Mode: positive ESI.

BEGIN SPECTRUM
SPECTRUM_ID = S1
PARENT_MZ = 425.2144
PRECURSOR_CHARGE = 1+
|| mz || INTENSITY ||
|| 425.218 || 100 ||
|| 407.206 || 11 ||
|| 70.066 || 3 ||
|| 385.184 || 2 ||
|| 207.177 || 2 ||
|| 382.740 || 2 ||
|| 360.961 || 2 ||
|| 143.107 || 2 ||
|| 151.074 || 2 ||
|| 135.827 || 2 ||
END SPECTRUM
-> Small ions: 143.107 C8H15O2+, 70.066 C4H8N+. No formula scored well. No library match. Eluted at 165 s.

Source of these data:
Organism: Homo sapiens
MS platform: Q Exactive
Preparation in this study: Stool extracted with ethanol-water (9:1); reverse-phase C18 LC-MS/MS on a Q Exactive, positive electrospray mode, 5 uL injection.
This injection: extract: ethanol-water (9:1); treatment: baseline (normal sleep); method: C18 reverse phase, positive mode, Q Exactive; material: stool; time: visit 2
Dataset: ONR Primary - Stool
